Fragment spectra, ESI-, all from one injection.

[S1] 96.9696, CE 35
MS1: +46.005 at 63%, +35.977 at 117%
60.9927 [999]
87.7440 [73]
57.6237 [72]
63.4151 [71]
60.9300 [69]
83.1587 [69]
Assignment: Best ion formula, uncertain: CH2ClO3-. A better scan would help confirm this. Retention 1224 s.
Assigned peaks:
  60.9927: CHO3-

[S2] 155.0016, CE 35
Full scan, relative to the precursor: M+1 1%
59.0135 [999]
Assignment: Best ion formula, uncertain: C3H7O5S-. This spectrum alone may not be enough to confirm it. Retention 1224 s.
Chance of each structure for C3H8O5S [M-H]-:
  LLQ, O=S(=O)(O)CC(O)CO: 45%
  2,2-dihydroxypropane-1-sulfonic acid, CC(O)(O)CS(=O)(=O)O: 3%
  something else: 52%
Assigned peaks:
  59.0135: C2H3O2-

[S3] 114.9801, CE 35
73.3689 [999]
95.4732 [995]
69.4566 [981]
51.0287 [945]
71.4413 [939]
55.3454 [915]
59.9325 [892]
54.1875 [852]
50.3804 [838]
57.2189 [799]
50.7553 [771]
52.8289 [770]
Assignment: Best ion formula, uncertain: CH4ClO4-. Another ion of the same compound would help confirm this. Much of the strong signal is not assigned to this ion. The spectrum may be mixed. Retention 1224 s.

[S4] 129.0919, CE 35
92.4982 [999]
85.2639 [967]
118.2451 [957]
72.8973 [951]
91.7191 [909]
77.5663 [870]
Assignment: Best ion formula, uncertain: C7H13O2-. A better scan would help confirm this. Much of the strong signal is not assigned to this ion. The spectrum may be mixed. Retention 1225 s.

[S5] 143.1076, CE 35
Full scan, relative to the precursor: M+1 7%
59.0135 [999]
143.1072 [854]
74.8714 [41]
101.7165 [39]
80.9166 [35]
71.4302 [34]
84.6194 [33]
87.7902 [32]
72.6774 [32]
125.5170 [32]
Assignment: Ion C8H15O2-, likely [M-H]- of C8H16O2; structure open. Retention 1225 s.
Chance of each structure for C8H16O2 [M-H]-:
  octanoate, CCCCCCCC(=O)O: 27%
  Hexyl acetate, CCCCCCOC(C)=O: 6%
  something else: 67%
Assigned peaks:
  59.0135: C2H3O2-
  143.1072: C8H15O2- precursor

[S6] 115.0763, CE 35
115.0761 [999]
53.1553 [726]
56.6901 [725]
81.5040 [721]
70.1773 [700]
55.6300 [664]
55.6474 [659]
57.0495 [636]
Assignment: Best ion formula, uncertain: C6H11O2-. A better scan would help confirm this. Much of the strong signal is not assigned to this ion. The spectrum may be mixed. Retention 1226 s.

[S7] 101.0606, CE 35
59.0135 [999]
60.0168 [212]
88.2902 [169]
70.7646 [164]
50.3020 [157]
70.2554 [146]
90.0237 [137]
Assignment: Ion C5H9O2-, likely [M-H]- of C5H10O2; structure open. A better scan would help confirm this. Retention 1226 s.
Assigned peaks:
  59.0135: C2H3O2-

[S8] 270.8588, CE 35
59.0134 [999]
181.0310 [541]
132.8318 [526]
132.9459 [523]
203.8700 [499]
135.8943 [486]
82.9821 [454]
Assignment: Reads as inorganic or metal-containing ion. Retention 1226 s.

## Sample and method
Organism: Vibrio cholerae
MS platform: Thermo Fusion Orbitrap
Sample metadata: strain: N16961 background; method: hilic neg; genotype: wild type; material: bacterial cells; sample source: Bacterial origin
Title: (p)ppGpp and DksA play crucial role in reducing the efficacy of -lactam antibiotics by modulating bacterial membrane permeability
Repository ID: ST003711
